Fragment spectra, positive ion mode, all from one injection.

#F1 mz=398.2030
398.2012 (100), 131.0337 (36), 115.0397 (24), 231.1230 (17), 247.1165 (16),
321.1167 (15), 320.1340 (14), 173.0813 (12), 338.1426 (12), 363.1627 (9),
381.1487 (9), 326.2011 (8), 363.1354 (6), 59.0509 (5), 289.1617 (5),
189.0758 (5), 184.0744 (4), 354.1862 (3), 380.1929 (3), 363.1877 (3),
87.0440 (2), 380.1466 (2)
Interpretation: Small ions: 115.0397 C5H7O3+, 87.0440 C4H7O2+. It comes off at 0.3 min.

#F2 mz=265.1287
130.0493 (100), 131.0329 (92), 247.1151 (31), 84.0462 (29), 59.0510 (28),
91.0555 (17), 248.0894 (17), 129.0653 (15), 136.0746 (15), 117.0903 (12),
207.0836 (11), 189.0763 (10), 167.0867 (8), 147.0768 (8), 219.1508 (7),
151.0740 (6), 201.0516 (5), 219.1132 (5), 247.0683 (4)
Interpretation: Small ions: 147.0768 C5H11N2O3+, 130.0493 C5H8NO3+, 129.0653 C5H9N2O2+. It comes off at 0.3 min.

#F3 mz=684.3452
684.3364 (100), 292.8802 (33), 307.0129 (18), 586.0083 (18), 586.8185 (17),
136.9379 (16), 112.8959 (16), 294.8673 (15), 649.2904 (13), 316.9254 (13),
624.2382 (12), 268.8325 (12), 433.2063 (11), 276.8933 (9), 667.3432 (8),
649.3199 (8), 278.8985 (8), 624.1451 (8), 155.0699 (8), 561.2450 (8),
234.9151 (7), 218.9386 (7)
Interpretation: Ion formula C30H54NO16+; adduct and structure open. This scan alone may not settle the call. It comes off at 0.4 min.

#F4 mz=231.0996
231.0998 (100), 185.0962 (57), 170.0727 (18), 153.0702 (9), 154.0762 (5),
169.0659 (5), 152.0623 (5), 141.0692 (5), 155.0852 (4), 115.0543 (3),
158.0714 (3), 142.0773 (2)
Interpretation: Small ions: 155.0852 C12H11+. It comes off at 0.4 min.

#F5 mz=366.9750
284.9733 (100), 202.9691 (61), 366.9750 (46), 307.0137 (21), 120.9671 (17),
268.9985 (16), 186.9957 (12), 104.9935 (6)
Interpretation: Likely inorganic or metal-containing ion. (p = 0.80). It comes off at 0.4 min.

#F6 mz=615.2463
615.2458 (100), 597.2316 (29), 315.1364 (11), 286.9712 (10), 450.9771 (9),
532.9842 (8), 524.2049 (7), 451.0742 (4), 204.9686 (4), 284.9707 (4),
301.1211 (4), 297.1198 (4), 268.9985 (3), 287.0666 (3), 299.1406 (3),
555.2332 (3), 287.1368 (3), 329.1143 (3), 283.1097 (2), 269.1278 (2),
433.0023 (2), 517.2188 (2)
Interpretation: Ion C33H35N4O8+, likely [M+H]+ of C33H34N4O8; structure open. It comes off at 0.4 min.

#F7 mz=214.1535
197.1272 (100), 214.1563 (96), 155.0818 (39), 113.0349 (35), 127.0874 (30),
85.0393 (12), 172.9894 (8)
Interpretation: Mass differences fit NH3 to 197.1272. Small ions: 113.0349 C4H5N2O2+, 85.0393 C3H5N2O+. It comes off at 0.1 min.

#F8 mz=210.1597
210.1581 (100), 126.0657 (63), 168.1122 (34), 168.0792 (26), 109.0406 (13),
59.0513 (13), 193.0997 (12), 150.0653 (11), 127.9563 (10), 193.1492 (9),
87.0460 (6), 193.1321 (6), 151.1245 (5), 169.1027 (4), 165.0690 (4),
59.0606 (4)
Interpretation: Mass differences fit C3H6 to 168.1122. Small ions: 126.0657 C5H8N3O+, 59.0606 C2H7N2+. It comes off at 0.1 min.

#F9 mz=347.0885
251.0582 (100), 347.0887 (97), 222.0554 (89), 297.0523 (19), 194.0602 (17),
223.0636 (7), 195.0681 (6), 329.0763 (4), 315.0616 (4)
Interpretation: [M+H]+ of C16H14N2O7; a weak lead is COC(=O)c1c(C)nc(CO)c(C(=O)O)c1-c1ccccc1[N+](=O)[O-] or something close to it. Likely class: Benzene and substituted derivatives. (p = 0.52). It comes off at 0.3 min.
Chance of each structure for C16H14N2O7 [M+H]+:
  COC(=O)c1c(C)nc(CO)c(C(=O)O)c1-c1ccccc1[N+](=O)[O-], p=0.35
  COC(=O)c1c(C)nc(CO)c(C(=O)O)c1-c1cccc([N+](=O)[O-])c1 (in silico), p=0.04
  not listed, p=0.61

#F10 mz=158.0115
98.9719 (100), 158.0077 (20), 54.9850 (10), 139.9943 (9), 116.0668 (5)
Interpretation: Likely inorganic or metal-containing ion. (p = 0.80). It comes off at 0.1 min.

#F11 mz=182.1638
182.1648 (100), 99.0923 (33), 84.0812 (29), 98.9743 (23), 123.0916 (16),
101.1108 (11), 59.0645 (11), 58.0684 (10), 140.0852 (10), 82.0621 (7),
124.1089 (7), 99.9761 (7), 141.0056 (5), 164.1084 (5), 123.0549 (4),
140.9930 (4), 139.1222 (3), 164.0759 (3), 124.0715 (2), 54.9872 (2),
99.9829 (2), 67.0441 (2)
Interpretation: Small ions: 123.0916 C7H11N2+, 84.0812 C5H10N+. It comes off at 0.1 min.

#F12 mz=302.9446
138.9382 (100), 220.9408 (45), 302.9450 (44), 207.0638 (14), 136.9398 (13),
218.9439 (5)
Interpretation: Likely inorganic or metal-containing ion. (p = 0.80). It comes off at 0.4 min.

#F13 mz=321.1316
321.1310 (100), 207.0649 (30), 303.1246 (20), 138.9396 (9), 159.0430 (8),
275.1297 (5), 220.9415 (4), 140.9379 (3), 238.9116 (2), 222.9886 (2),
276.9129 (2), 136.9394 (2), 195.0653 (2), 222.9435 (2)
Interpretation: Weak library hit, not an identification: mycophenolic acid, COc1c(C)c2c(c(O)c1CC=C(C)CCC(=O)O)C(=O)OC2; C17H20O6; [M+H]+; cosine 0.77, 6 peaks. It comes off at 0.4 min.

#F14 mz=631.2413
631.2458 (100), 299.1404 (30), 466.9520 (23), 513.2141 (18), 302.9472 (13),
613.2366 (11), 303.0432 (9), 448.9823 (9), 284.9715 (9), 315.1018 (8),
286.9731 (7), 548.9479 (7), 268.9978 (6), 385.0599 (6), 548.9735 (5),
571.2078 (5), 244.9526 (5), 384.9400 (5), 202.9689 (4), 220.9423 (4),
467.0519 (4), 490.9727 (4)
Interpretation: Ion formula C33H35N4O9+; adduct and structure open. This scan alone may not settle the call. It comes off at 0.4 min.

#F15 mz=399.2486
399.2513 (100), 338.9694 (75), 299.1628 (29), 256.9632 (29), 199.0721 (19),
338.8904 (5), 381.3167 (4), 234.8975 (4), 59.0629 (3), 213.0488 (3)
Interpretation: Ion formula probably C18H40O7P+. It comes off at 0.1 min.

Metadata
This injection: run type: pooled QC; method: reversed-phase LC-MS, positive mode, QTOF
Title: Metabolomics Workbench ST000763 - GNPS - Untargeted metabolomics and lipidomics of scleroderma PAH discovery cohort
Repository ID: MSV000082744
